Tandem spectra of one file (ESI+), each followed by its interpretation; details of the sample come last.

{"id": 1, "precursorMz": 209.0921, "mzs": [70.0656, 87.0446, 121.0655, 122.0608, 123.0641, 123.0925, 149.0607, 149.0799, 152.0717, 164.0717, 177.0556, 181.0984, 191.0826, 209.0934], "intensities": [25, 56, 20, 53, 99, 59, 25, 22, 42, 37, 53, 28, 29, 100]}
Best ion formula, uncertain: C10H13N2O3+. This scan alone may not settle the call. Energy setting: 30.
Peaks:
  70.0656 = C4H8N+
  87.0446 = C4H7O2+
  121.0655 = C8H9O+ (C2H4N2O2 lost)
  122.0608 = C7H8NO+ (C3H5NO2 lost)
  123.0925 = C7H11N2+ (C3H2O3 lost)
  149.0607 = C9H9O2+ (CH4N2O lost)
  152.0717 = C8H10NO2+ (C2H3NO lost)
  164.0717 = C9H10NO2+ (CH3NO lost)
  181.0984 = C9H13N2O2+ (CO lost)
  191.0826 = C10H11N2O2+ (H2O lost)
  209.0934 = C10H13N2O3+ precursor

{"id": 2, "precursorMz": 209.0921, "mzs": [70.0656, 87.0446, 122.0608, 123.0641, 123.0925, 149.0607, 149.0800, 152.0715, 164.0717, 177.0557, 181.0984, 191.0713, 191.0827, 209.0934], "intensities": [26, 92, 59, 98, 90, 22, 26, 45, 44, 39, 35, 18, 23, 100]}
Best ion formula, uncertain: C10H13N2O3+. This scan alone may not settle the call. Energy setting: 30.
Peaks:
  70.0656 = C4H8N+
  87.0446 = C4H7O2+
  122.0608 = C7H8NO+ (C3H5NO2 lost)
  123.0925 = C7H11N2+ (C3H2O3 lost)
  149.0607 = C9H9O2+ (CH4N2O lost)
  152.0715 = C8H10NO2+ (C2H3NO lost)
  164.0717 = C9H10NO2+ (CH3NO lost)
  181.0984 = C9H13N2O2+ (CO lost)
  191.0827 = C10H11N2O2+ (H2O lost)
  209.0934 = C10H13N2O3+ precursor

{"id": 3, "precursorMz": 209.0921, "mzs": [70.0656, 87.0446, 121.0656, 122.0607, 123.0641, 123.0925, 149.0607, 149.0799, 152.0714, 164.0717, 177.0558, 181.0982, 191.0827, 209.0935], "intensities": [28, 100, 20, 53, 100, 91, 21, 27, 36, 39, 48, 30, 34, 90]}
Best ion formula, uncertain: C10H13N2O3+. This scan alone may not settle the call. Energy setting: 30.
Peaks:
  70.0656 = C4H8N+
  87.0446 = C4H7O2+
  121.0656 = C8H9O+ (C2H4N2O2 lost)
  122.0607 = C7H8NO+ (C3H5NO2 lost)
  123.0925 = C7H11N2+ (C3H2O3 lost)
  149.0607 = C9H9O2+ (CH4N2O lost)
  152.0714 = C8H10NO2+ (C2H3NO lost)
  164.0717 = C9H10NO2+ (CH3NO lost)
  181.0982 = C9H13N2O2+ (CO lost)
  191.0827 = C10H11N2O2+ (H2O lost)
  209.0935 = C10H13N2O3+ precursor

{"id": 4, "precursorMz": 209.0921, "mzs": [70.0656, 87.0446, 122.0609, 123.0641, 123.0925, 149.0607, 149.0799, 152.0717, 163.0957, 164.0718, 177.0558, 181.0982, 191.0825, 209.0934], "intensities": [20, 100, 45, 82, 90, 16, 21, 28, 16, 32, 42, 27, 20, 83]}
Best ion formula, uncertain: C10H13N2O3+. This scan alone may not settle the call. Energy setting: 30.
Peaks:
  70.0656 = C4H8N+
  87.0446 = C4H7O2+
  122.0609 = C7H8NO+ (C3H5NO2 lost)
  123.0925 = C7H11N2+ (C3H2O3 lost)
  149.0607 = C9H9O2+ (CH4N2O lost)
  152.0717 = C8H10NO2+ (C2H3NO lost)
  164.0718 = C9H10NO2+ (CH3NO lost)
  181.0982 = C9H13N2O2+ (CO lost)
  191.0825 = C10H11N2O2+ (H2O lost)
  209.0934 = C10H13N2O3+ precursor

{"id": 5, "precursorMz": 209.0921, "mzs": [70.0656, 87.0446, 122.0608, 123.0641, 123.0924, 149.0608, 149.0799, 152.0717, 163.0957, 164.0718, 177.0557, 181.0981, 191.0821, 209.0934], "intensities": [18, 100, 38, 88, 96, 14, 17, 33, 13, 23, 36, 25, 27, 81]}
Best ion formula, uncertain: C10H13N2O3+. This scan alone may not settle the call. Energy setting: 30.
Peaks:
  70.0656 = C4H8N+
  87.0446 = C4H7O2+
  122.0608 = C7H8NO+ (C3H5NO2 lost)
  123.0924 = C7H11N2+ (C3H2O3 lost)
  149.0608 = C9H9O2+ (CH4N2O lost)
  152.0717 = C8H10NO2+ (C2H3NO lost)
  164.0718 = C9H10NO2+ (CH3NO lost)
  181.0981 = C9H13N2O2+ (CO lost)
  191.0821 = C10H11N2O2+ (H2O lost)
  209.0934 = C10H13N2O3+ precursor

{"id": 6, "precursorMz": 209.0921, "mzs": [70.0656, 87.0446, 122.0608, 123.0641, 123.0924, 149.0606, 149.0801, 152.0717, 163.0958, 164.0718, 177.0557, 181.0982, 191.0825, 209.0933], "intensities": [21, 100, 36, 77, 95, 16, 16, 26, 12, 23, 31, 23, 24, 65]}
Best ion formula, uncertain: C10H13N2O3+. This scan alone may not settle the call. Energy setting: 30.
Peaks:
  70.0656 = C4H8N+
  87.0446 = C4H7O2+
  122.0608 = C7H8NO+ (C3H5NO2 lost)
  123.0924 = C7H11N2+ (C3H2O3 lost)
  149.0606 = C9H9O2+ (CH4N2O lost)
  152.0717 = C8H10NO2+ (C2H3NO lost)
  164.0718 = C9H10NO2+ (CH3NO lost)
  181.0982 = C9H13N2O2+ (CO lost)
  191.0825 = C10H11N2O2+ (H2O lost)
  209.0933 = C10H13N2O3+ precursor

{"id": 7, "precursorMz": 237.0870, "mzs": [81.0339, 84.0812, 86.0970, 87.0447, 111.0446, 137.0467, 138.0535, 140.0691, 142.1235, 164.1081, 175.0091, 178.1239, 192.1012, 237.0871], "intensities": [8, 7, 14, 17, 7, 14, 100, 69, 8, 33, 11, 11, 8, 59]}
Best ion formula, uncertain: C11H13N2O4+. This scan alone may not settle the call. Energy setting: 30.

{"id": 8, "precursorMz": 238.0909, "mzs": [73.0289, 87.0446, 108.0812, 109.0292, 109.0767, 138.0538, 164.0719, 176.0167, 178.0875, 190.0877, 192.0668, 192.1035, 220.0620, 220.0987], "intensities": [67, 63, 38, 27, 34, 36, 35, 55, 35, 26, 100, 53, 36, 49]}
Precursor loses CH4S to 190.0877. Fragments with one fitting formula: 109.0292 C6H5O2+, 108.0812 C7H10N+, 87.0446 C4H7O2+, 73.0289 C3H5O2+. Energy setting: 30.

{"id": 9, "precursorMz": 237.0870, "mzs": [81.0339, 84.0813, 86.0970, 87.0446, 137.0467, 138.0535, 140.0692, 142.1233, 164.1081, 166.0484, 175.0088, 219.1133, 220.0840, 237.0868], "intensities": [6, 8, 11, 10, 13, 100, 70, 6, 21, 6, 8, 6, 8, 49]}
Best ion formula, uncertain: C11H13N2O4+. This scan alone may not settle the call. Energy setting: 30.

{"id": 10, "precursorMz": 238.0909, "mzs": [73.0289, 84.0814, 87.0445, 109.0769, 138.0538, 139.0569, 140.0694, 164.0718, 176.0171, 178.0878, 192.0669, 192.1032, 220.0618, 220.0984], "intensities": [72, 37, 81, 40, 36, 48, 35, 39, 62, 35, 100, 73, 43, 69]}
Fragments with one fitting formula: 87.0445 C4H7O2+, 84.0814 C5H10N+, 73.0289 C3H5O2+. Energy setting: 30.

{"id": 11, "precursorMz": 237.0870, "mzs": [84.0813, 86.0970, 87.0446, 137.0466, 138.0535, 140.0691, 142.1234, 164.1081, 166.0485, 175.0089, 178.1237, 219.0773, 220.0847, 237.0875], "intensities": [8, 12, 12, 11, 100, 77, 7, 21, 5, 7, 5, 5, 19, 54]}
Best ion formula, uncertain: C11H13N2O4+. This scan alone may not settle the call. Energy setting: 30.

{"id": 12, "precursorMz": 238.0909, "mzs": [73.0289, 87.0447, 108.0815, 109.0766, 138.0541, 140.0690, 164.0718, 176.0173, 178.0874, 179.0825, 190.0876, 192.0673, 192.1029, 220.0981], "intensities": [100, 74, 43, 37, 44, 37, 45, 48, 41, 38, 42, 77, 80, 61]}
Precursor loses CH4S to 190.0876. Fragments with one fitting formula: 108.0815 C7H10N+, 87.0447 C4H7O2+, 73.0289 C3H5O2+. Energy setting: 30.

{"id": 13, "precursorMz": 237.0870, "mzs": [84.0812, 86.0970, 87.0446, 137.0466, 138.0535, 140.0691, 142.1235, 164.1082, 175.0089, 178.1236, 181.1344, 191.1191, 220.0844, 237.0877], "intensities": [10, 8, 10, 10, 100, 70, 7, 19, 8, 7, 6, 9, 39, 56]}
Best ion formula, uncertain: C11H13N2O4+. This scan alone may not settle the call. Energy setting: 30.

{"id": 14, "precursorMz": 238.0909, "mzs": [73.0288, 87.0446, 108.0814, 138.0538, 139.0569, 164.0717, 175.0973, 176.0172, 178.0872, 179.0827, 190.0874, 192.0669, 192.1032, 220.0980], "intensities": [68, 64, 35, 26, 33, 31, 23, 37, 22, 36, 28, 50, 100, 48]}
Precursor loses CH4S to 190.0874. Fragments with one fitting formula: 108.0814 C7H10N+, 87.0446 C4H7O2+, 73.0288 C3H5O2+. Ranked ion formulas (unconfirmed): C12H16NO2S+ (54% of fragment height). Energy setting: 30.

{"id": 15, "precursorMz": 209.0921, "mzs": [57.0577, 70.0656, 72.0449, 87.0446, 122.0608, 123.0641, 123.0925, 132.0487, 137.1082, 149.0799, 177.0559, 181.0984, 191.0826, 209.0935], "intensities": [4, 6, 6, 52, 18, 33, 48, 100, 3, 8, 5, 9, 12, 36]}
Best ion formula, uncertain: C10H13N2O3+. This scan alone may not settle the call. Energy setting: 30.

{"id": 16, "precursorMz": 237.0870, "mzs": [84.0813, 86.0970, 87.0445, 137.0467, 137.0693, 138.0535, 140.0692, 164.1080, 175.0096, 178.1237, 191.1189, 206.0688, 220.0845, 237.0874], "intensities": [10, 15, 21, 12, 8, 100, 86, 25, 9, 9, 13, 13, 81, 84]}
Best ion formula, uncertain: C11H13N2O4+. This scan alone may not settle the call. Energy setting: 30.

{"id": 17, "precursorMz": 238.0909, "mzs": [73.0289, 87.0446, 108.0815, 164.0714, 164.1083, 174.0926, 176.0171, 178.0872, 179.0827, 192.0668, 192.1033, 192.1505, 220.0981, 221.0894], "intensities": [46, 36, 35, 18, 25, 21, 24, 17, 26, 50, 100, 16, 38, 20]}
Fragments with one fitting formula: 164.1083 C10H14NO+, 108.0815 C7H10N+, 87.0446 C4H7O2+, 73.0289 C3H5O2+. Energy setting: 30.

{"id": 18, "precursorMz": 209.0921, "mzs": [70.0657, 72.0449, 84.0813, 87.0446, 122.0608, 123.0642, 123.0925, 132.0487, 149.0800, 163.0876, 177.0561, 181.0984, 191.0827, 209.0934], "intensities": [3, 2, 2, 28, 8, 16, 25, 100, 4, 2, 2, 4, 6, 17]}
Best ion formula, uncertain: C10H13N2O3+. This scan alone may not settle the call. Energy setting: 30.

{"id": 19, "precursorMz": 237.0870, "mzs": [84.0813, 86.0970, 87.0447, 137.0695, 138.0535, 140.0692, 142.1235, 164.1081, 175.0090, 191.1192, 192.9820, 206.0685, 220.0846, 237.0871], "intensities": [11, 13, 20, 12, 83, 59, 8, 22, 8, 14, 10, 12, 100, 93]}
Best ion formula, uncertain: C11H13N2O4+. This scan alone may not settle the call. Energy setting: 30.

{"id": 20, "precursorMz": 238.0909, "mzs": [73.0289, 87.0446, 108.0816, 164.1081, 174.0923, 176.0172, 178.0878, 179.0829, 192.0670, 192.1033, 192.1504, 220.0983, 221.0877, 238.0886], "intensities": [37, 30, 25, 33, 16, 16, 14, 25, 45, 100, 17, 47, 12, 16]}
Fragments with one fitting formula: 164.1081 C10H14NO+, 108.0816 C7H10N+, 87.0446 C4H7O2+, 73.0289 C3H5O2+. Energy setting: 30.

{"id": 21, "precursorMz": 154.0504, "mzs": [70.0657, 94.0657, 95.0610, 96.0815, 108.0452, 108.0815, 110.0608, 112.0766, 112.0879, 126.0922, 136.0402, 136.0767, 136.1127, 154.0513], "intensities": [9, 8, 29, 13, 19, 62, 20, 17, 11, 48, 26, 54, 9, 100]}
Likely formula C7H7NO3 ([M+H]+, ion C7H8NO3+). Energy setting: 40.

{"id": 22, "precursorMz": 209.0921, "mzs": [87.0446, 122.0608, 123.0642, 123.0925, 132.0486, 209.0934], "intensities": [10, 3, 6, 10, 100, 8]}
Best ion formula, uncertain: C10H13N2O3+. This scan alone may not settle the call. Some main peaks are unassigned, so the spectrum may be mixed. Energy setting: 30.

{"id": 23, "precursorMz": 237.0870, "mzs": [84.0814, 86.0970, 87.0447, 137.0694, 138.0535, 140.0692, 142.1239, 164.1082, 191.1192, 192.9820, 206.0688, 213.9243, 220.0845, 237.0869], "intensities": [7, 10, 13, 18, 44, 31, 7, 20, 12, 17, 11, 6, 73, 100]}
Best ion formula, uncertain: C11H13N2O4+. This scan alone may not settle the call. Energy setting: 30.

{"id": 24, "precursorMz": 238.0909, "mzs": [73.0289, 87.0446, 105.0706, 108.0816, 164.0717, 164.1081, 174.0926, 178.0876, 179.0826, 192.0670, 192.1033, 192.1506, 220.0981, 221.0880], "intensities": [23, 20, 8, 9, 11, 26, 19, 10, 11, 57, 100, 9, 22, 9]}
Fragments with one fitting formula: 164.1081 C10H14NO+, 108.0816 C7H10N+, 105.0706 C8H9+, 87.0446 C4H7O2+, 73.0289 C3H5O2+. Energy setting: 30.

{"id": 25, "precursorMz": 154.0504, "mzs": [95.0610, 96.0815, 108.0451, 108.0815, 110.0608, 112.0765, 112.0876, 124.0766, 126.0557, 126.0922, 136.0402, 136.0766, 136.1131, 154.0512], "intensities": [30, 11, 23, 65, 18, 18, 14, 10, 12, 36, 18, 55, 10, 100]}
Likely formula C7H7NO3 ([M+H]+, ion C7H8NO3+). Energy setting: 40.

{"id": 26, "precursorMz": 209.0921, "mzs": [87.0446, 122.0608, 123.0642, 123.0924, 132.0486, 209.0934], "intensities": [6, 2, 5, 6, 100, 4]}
Best ion formula, uncertain: C10H13N2O3+. This scan alone may not settle the call. Some main peaks are unassigned, so the spectrum may be mixed. Energy setting: 30.

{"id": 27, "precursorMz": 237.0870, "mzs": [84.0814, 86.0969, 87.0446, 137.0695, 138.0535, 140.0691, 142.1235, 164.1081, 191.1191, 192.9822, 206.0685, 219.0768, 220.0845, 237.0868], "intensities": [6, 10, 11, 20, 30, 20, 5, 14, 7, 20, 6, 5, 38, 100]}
Precursor loses H2O to 219.0768. Fragments with one fitting formula: 87.0446 C4H7O2+, 86.0969 C5H12N+, 84.0814 C5H10N+. Energy setting: 30.

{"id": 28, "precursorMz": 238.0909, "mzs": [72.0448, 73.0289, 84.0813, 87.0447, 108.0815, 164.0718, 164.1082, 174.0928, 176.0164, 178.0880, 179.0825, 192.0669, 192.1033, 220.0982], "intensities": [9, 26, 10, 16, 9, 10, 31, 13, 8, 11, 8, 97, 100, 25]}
Fragments with one fitting formula: 164.1082 C10H14NO+, 108.0815 C7H10N+, 87.0447 C4H7O2+, 84.0813 C5H10N+, 73.0289 C3H5O2+, 72.0448 C3H6NO+. Energy setting: 30.

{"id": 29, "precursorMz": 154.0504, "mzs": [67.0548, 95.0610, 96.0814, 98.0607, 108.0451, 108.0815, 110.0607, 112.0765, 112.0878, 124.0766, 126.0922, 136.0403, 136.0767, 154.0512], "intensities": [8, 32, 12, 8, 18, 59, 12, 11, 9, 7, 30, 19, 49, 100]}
Likely formula C7H7NO3 ([M+H]+, ion C7H8NO3+). Energy setting: 40.

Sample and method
Mass spectrometer: Thermo Orbitrap Exploris 480
This injection: material: feces; clinical group: ME/CFS patient; extract: 50% methanol, C18 solid phase extraction; chromatography: Reversed phase; CORTECS UPLC T3 (50 x 2.1mm, 1.6um); sample source: Fecal sample; condition: MECFS
Project: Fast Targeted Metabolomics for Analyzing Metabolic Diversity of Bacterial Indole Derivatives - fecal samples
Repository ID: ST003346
